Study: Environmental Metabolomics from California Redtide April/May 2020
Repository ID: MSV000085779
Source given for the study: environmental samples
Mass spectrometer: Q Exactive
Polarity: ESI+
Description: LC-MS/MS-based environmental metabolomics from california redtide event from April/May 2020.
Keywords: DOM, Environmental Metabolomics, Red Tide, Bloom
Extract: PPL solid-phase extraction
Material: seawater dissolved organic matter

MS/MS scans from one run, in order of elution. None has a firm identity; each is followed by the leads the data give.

{"spectrum_id": 1, "precursor_mz": 906.6721, "charge": "1+", "retention_time_s": 630, "moz": [81.0705, 87.0446, 97.0653, 99.0809, 101.0965, 115.0757, 117.0913, 123.0806, 157.1223, 159.1382, 175.1330, 233.1749, 447.3468], "relInt": [56, 95, 107, 123, 64, 362, 1000, 31, 79, 41, 375, 136, 30], "ann": ["C6H9+", "C4H7O2+", "C6H9O+", "C6H11O+", "C6H13O+", "C6H11O2+", "C6H13O2+", "", "C9H17O2+", "C9H19O2+", "C9H19O3+", "C12H25O4+", ""]}
Interpretation: [M+NH4]+ of C45H92O16, probably CC(O)COC(C)COC(C)COC(C)COC(C)COC(C)COC(C)COC(C)COC(C)COC(C)COC(C)COC(C)COC(C)COC(C)COC(C)CO. (p = 0.76).
Structure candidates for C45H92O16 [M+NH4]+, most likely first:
  76% CC(O)COC(C)COC(C)COC(C)COC(C)COC(C)COC(C)COC(C)COC(C)COC(C)COC(C)COC(C)COC(C)COC(C)COC(C)CO
  24% none of these

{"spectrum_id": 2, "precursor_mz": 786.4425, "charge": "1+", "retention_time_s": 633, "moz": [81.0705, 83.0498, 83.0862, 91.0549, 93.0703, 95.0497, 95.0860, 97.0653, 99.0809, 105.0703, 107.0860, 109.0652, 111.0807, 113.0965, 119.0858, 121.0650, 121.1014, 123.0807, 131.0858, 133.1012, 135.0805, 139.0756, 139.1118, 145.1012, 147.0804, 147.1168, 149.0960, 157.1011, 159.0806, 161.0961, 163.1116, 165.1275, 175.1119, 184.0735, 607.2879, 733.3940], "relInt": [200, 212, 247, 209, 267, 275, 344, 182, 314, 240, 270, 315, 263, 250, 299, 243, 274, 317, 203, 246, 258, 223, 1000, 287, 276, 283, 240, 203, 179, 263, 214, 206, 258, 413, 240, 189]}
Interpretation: Low-mass fragments fit 165.1275 C11H17O+, 159.0806 C11H11O+, 145.1012 C11H13+, 139.1118 C9H15O+, 131.0858 C10H11+, 121.0650 C8H9O+, 119.0858 C9H11+, 113.0965 C7H13O+, 111.0807 C7H11O+, 109.0652 C7H9O+, 107.0860 C8H11+, 105.0703 C8H9+, 99.0809 C6H11O+, 97.0653 C6H9O+, 95.0860 C7H11+, 95.0497 C6H7O+, 93.0703 C7H9+, 91.0549 C7H7+, 83.0862 C6H11+, 83.0498 C5H7O+, 81.0705 C6H9+. Possible markers: 91.0549 (benzyl or tropylium).

{"spectrum_id": 3, "precursor_mz": 964.7138, "charge": "1+", "retention_time_s": 639, "moz": [81.0706, 87.0446, 97.0652, 99.0809, 101.0964, 115.0757, 117.0913, 157.1224, 159.1381, 175.1329, 233.1739, 447.3474], "relInt": [67, 146, 111, 140, 70, 426, 1000, 89, 42, 391, 128, 34], "ann": ["C6H9+", "C4H7O2+", "C6H9O+", "C6H11O+", "C6H13O+", "C6H11O2+", "C6H13O2+", "C9H17O2+", "C9H19O2+", "C9H19O3+", "", ""]}
Interpretation: [M+NH4]+ of C48H98O17, probably CC(O)COC(C)COC(C)COC(C)COC(C)COC(C)COC(C)COC(C)COC(C)COC(C)COC(C)COC(C)COC(C)COC(C)COC(C)COC(C)CO. (p = 0.75).
Structure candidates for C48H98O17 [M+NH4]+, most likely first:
  75% CC(O)COC(C)COC(C)COC(C)COC(C)COC(C)COC(C)COC(C)COC(C)COC(C)COC(C)COC(C)COC(C)COC(C)COC(C)COC(C)CO
  25% none of these

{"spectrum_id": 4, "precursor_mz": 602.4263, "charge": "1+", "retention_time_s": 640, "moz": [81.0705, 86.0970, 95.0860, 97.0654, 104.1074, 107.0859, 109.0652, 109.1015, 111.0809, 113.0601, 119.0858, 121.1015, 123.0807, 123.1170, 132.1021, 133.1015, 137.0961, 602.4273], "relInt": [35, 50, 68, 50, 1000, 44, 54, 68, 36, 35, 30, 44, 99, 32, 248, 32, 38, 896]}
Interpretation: Formula candidates: C32H60NO9+, score 0.78. If C32H60NO9+: peaks explained: 109.1015 C8H13+, 109.0652 C7H9O+, 107.0859 C8H11+, 97.0654 C6H9O+, 95.0860 C7H11+.

{"spectrum_id": 5, "precursor_mz": 642.4380, "charge": "1+", "retention_time_s": 642, "moz": [86.0970, 95.0861, 97.0652, 104.1074, 109.1014, 121.1014, 123.0806, 132.1020, 178.1074, 642.4365], "relInt": [46, 42, 36, 1000, 51, 39, 71, 218, 46, 643], "ann": ["C5H12N+", "C7H11+", "", "C5H14NO+", "C8H13+", "", "", "C6H14NO2+", "C7H16NO4+", "C38H60NO7+ precursor"]}
Interpretation: Best ion formula, uncertain: C38H60NO7+. (p = 0.70).
Structure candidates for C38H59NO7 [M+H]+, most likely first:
  14% CCC=CCC=CCC=CCC=CCC=CCC=CCC=CCC=CCCC(=O)OCC(O)COC(OCC[N+](C)(C)C)C(=O)[O-] (in silico)
  86% none of these

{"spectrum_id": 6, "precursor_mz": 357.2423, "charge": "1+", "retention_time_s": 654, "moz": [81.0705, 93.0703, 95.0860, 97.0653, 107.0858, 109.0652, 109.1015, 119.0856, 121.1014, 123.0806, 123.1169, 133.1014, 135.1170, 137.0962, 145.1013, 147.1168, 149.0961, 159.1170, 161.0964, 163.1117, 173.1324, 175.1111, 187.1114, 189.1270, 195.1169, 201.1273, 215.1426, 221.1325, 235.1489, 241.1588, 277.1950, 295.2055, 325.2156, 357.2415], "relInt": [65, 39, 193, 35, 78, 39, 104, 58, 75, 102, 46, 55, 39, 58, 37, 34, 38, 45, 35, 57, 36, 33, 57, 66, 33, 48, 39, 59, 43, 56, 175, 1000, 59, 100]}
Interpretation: Composition C23H33O3+; not identified further.

{"spectrum_id": 7, "precursor_mz": 438.3789, "charge": "1+", "retention_time_s": 658, "moz": [81.0705, 83.0861, 85.0653, 85.1017, 89.0603, 93.0702, 95.0860, 97.0652, 97.1017, 99.0808, 107.0859, 109.0651, 109.1015, 111.0808, 117.0912, 119.0861, 121.1016, 123.0808, 123.1168, 125.0963, 133.0861, 133.1010, 135.1171, 137.0962, 137.1330, 139.0757, 141.0914, 147.1164, 149.1328, 151.0964, 153.0911, 155.1070, 161.1328, 177.1122, 239.1489, 421.3527], "relInt": [141, 93, 60, 174, 1000, 57, 215, 151, 68, 49, 126, 90, 293, 58, 49, 83, 179, 314, 109, 85, 793, 115, 91, 105, 64, 81, 54, 74, 67, 51, 53, 55, 51, 87, 628, 278], "ann": ["C6H9+", "C6H11+", "C5H9O+", "C6H13+", "", "C7H9+", "C7H11+", "C6H9O+", "C7H13+", "C6H11O+", "C8H11+", "C7H9O+", "C8H13+", "C7H11O+", "C6H13O2+", "C9H11+", "", "", "", "C8H13O+", "", "", "", "", "C10H17+", "C8H11O2+", "C8H13O2+", "", "C11H17+", "C6H15O4+", "C9H13O2+", "C9H15O2+", "C12H17+", "", "C10H23O6+", "C23H49O6+"]}
Interpretation: Best ion formula, uncertain: C23H52NO6+. Likely class: Organooxygen compounds. (p = 0.58).
Structure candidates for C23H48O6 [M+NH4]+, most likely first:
  32% 2-[2-[2-[2-(2-tridecoxyethoxy)ethoxy]ethoxy]ethoxy]ethanol, CCCCCCCCCCCCCOCCOCCOCCOCCOCCO
  68% none of these

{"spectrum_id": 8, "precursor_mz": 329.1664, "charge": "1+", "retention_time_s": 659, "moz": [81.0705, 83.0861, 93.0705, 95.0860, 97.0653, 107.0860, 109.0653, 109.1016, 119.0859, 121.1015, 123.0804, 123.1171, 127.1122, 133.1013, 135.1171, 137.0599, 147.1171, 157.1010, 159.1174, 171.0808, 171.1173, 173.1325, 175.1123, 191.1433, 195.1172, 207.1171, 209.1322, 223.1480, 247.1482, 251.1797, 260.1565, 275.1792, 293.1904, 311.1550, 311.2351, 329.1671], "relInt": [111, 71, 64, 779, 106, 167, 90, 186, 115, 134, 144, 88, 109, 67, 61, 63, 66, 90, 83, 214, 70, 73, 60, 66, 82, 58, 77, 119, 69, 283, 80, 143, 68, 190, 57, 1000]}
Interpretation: Formula candidates: C21H26ClO+, score 0.41; C20H26O2P+, score 0.20. Low-mass fragments fit 173.1325 C13H17+, 171.1173 C13H15+, 159.1174 C12H15+, 127.1122 C8H15O+, 119.0859 C9H11+, 109.1016 C8H13+, 109.0653 C7H9O+, 107.0860 C8H11+, 97.0653 C6H9O+, 95.0860 C7H11+, 93.0705 C7H9+, 83.0861 C6H11+, 81.0705 C6H9+.
